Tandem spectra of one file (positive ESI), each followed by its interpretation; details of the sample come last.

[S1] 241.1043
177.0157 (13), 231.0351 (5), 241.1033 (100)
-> Tentative composition C10H18NaO5+. Another ion of the same compound would help confirm this. RT 163 s.

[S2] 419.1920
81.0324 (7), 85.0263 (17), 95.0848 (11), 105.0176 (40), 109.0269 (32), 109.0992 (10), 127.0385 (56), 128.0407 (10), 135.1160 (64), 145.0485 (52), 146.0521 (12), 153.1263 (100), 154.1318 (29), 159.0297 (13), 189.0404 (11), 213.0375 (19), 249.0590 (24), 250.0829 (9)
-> Losses from the precursor: C12H20O10 to 95.0848. Likely formula C19H30O10 ([M+H]+, ion C19H31O10+). RT 153 s.
Structure candidates for C19H30O10 [M+H]+, most likely first: CC(C)C1=CC(OC2OC(COC(=O)CC(=O)O)C(O)C(O)C2O)C(C)(O)CC1: 0.27; CC(C)C1=C(OC2OC(COC(=O)CC(=O)O)C(O)C(O)C2O)CC(C)(O)CC1: 0.05; not listed: 0.68

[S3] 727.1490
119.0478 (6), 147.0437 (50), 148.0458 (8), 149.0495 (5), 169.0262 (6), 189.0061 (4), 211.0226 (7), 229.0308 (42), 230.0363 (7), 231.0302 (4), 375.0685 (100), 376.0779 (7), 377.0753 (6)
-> Tentative composition C32H32NaO18+. RT 177 s.

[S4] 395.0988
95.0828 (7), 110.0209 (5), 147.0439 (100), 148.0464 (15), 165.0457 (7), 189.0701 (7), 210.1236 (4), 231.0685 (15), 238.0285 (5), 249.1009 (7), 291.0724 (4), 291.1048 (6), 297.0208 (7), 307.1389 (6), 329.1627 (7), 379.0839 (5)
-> Likely formula C18H20O11 ([M+H-H2O]+, ion C18H19O10+). This scan alone may not settle the call. RT 177 s.

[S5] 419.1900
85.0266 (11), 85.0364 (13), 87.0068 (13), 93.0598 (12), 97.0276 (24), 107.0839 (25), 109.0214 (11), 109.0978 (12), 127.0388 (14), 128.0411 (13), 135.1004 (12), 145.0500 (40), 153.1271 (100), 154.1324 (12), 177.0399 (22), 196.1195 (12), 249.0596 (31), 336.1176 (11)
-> Tentative composition C19H31O10+. RT 148 s.
Structure candidates for C19H30O10 [M+H]+, most likely first: CC(C)C1=CC(OC2OC(COC(=O)CC(=O)O)C(O)C(O)C2O)C(C)(O)CC1: 0.18; not listed: 0.82

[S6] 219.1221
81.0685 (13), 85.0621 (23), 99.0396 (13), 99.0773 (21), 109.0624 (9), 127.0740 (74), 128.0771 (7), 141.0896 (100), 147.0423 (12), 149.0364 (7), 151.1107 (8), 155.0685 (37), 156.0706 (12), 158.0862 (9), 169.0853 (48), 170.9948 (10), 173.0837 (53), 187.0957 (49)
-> Losses from the precursor: CH4O to 187.0957. Likely formula C10H18O5 ([M+H]+, ion C10H19O5+). This scan alone may not settle the call. RT 171 s.

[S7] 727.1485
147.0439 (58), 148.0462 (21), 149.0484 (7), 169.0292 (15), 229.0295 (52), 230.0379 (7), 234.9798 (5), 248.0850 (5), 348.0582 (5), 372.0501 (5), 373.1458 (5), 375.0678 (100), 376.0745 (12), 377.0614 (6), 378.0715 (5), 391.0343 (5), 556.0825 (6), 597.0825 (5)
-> Tentative composition C32H32NaO18+. RT 169 s.

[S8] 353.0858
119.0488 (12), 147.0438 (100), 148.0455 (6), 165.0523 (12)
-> Likely formula C16H16O9 ([M+H]+, ion C16H17O9+). RT 174 s.
Structure candidates for C16H16O9 [M+H]+, most likely first: COC(=O)CC(C(=O)O)C(OC(=O)C=Cc1ccc(O)cc1)C(=O)O: 0.09; COC(=O)C(CC(=O)O)C(OC(=O)C=Cc1ccc(O)cc1)C(=O)O (in silico): 0.03; not listed: 0.88

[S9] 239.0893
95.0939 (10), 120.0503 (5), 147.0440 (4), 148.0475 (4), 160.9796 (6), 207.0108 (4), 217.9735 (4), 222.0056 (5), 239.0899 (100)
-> Tentative composition C12H15O5+. Possibly formed in the source. RT 177 s.

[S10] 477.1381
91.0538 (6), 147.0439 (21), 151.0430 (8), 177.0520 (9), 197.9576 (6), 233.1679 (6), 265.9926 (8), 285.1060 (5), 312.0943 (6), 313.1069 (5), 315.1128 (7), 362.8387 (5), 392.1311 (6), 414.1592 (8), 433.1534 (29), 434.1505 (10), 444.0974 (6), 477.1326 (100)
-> The ion is C21H26NaO11+. Another ion of the same compound would help confirm this. RT 179 s.

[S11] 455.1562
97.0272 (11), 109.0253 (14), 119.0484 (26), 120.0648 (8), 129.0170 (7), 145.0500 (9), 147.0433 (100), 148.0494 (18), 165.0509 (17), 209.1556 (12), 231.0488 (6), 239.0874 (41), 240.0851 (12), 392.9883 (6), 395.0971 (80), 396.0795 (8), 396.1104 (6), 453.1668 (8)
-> Tentative composition C21H27O11+. RT 173 s.

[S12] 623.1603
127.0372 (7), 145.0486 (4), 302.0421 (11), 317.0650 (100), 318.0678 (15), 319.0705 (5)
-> [M+H]+ of C28H30O16; a weak lead is COc1cc(-c2oc3cc(O)cc(O)c3c(=O)c2OC2OC(COC(=O)CC(C)(O)CC(=O)O)C(O)C(O)C2O)ccc1O or something close to it. RT 178 s.
Structure candidates for C28H30O16 [M+H]+, most likely first: COc1cc(-c2oc3cc(O)cc(O)c3c(=O)c2OC2OC(COC(=O)CC(C)(O)CC(=O)O)C(O)C(O)C2O)ccc1O: 0.55; not listed: 0.45

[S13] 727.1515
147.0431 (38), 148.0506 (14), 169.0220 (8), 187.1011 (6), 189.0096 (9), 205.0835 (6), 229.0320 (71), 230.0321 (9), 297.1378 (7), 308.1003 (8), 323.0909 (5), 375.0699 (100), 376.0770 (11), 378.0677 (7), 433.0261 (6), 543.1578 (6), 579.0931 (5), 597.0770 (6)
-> Tentative composition C32H32NaO18+. RT 167 s.

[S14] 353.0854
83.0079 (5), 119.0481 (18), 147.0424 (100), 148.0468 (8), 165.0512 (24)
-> Likely formula C16H16O9 ([M+H]+, ion C16H17O9+). Another ion of the same compound would help confirm this. RT 171 s.

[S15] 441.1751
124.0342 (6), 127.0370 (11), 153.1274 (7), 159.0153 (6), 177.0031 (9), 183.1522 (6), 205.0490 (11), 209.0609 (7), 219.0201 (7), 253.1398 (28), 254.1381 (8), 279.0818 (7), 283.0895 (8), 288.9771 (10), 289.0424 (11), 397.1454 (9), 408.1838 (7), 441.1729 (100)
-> Tentative composition C19H30NaO10+. This scan alone may not settle the call. RT 152 s.

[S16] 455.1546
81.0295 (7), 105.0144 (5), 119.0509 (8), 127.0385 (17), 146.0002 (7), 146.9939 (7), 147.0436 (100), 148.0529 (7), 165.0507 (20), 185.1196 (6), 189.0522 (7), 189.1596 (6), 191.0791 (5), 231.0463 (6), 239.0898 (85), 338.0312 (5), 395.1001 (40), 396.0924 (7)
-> Likely formula C21H26O11 ([M+H]+, ion C21H27O11+). Likely class: Cinnamic acids and derivatives. This scan alone may not settle the call. RT 172 s.

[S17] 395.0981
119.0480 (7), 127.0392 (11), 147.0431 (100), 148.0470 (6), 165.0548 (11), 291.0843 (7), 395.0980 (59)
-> Likely formula C18H20O11 ([M+H-H2O]+, ion C18H19O10+). This scan alone may not settle the call. RT 178 s.

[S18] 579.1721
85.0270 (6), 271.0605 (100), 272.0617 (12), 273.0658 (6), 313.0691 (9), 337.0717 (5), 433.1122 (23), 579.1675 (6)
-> Losses from the precursor: C6H10O4 to 433.1122. [M+H]+ of C27H30O14; a weak lead is Isorhoifolin, CC1OC(OCC2OC(Oc3cc(O)c4c(=O)cc(-c5ccc(O)cc5)oc4c3)C(O)C(O)C2O)C(O)C(O)C1O or something close to it. RT 151 s.
Structure candidates for C27H30O14 [M+H]+, most likely first: Isorhoifolin, CC1OC(OCC2OC(Oc3cc(O)c4c(=O)cc(-c5ccc(O)cc5)oc4c3)C(O)C(O)C2O)C(O)C(O)C1O: 0.64; not listed: 0.36

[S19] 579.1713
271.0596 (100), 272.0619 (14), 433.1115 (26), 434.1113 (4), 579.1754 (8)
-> Losses from the precursor: C6H10O4 to 433.1115. [M+H]+ of C27H30O14; a weak lead is Isorhoifolin, CC1OC(OCC2OC(Oc3cc(O)c4c(=O)cc(-c5ccc(O)cc5)oc4c3)C(O)C(O)C2O)C(O)C(O)C1O or something close to it. RT 153 s.
Structure candidates for C27H30O14 [M+H]+, most likely first: Isorhoifolin, CC1OC(OCC2OC(Oc3cc(O)c4c(=O)cc(-c5ccc(O)cc5)oc4c3)C(O)C(O)C2O)C(O)C(O)C1O: 0.66; not listed: 0.34

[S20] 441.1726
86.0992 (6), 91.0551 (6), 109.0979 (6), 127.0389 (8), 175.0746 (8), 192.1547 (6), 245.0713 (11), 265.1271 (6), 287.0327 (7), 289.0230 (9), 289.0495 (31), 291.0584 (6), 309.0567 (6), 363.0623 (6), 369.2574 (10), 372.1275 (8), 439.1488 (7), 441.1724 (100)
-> Tentative composition C19H30NaO10+. This scan alone may not settle the call. RT 149 s.

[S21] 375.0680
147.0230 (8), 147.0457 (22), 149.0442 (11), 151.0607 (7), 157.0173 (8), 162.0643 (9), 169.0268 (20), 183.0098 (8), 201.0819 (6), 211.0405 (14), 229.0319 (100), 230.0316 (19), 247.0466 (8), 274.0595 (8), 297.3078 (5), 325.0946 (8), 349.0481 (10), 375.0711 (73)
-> Tentative composition C16H16NaO9+. This scan alone may not settle the call. RT 165 s.
Structure candidates for C16H16O9 [M+Na]+, most likely first: COC(=O)CC(C(=O)O)C(OC(=O)C=Cc1ccc(O)cc1)C(=O)O: 0.21; not listed: 0.79

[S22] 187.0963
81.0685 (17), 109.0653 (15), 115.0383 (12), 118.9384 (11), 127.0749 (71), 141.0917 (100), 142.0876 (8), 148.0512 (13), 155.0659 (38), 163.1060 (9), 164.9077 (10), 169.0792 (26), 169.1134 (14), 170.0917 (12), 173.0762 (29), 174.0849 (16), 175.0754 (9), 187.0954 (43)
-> Losses from the precursor: C2H4O2 to 127.0749. Tentative composition C9H15O4+. RT 168 s.
Structure candidates for C9H14O4 [M+H]+, most likely first: 4-methoxycarbonylcyclohexane-1-carboxylic acid, COC(=O)C1CCC(C(=O)O)CC1: 0.11; pentanedioic acid 2-(1-methylethenyl)-5-methyl ester, C=C(C)C(CCC(=O)OC)C(=O)O: 0.08; pentanedioic acid 2-(1-methylethylidene)-1-methyl ester, COC(=O)C(CCC(=O)O)=C(C)C: 0.07; not listed: 0.74

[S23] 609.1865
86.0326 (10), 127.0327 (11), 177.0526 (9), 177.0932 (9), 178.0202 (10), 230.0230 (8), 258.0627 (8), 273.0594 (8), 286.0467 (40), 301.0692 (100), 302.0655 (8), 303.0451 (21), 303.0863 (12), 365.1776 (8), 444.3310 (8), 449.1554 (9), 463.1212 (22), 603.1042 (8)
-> Likely Diosmin, COc1ccc(-c2cc(=O)c3c(O)cc(OC4OC(COC5OC(C)C(O)C(O)C5O)C(O)C(O)C4O)cc3o2)cc1O or a close isomer (C28H32O15, [M+H]+). This scan alone may not settle the call. RT 159 s.
Structure candidates, most likely first: Diosmin, COc1ccc(-c2cc(=O)c3c(O)cc(OC4OC(COC5OC(C)C(O)C(O)C5O)C(O)C(O)C4O)cc3o2)cc1O as [M+H]+: 0.41; Diosmetin-7-O-neohesperidoside, COc1ccc(-c2cc(=O)c3c(O)cc(OC4OC(CO)C(O)C(O)C4OC4OC(C)C(O)C(O)C4O)cc3o2)cc1O as [M+H]+: 0.10; 7-O-[alpha-rhamnosyl-(1->2)-glucosyl]chrysoeriol, COc1cc(-c2cc(=O)c3c(O)cc(OC4OC(CO)C(O)C(O)C4OC4OC(C)C(O)C(O)C4O)cc3o2)ccc1O as [M+H]+: 0.07; COc1cc(-c2[o+]c3cc(O)cc(O)c3cc2OC2OC(COC3OC(C)C(O)C(O)C3O)C(O)C(O)C2O)ccc1O as [M]+: 0.04; not listed: 0.38

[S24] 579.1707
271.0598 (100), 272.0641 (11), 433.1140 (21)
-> Losses from the precursor: C6H10O4 to 433.1140. [M+H]+ of C27H30O14; a weak lead is Isorhoifolin, CC1OC(OCC2OC(Oc3cc(O)c4c(=O)cc(-c5ccc(O)cc5)oc4c3)C(O)C(O)C2O)C(O)C(O)C1O or something close to it. RT 152 s.
Structure candidates for C27H30O14 [M+H]+, most likely first: Isorhoifolin, CC1OC(OCC2OC(Oc3cc(O)c4c(=O)cc(-c5ccc(O)cc5)oc4c3)C(O)C(O)C2O)C(O)C(O)C1O: 0.66; not listed: 0.34

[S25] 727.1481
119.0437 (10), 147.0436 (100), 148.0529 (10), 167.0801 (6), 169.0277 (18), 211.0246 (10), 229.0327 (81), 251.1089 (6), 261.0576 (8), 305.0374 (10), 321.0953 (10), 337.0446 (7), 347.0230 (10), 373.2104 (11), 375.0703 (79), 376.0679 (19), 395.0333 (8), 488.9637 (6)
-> Tentative composition C32H32NaO18+. RT 170 s.

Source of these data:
Source: Citrus medica
Instrument: maXis 4G
Study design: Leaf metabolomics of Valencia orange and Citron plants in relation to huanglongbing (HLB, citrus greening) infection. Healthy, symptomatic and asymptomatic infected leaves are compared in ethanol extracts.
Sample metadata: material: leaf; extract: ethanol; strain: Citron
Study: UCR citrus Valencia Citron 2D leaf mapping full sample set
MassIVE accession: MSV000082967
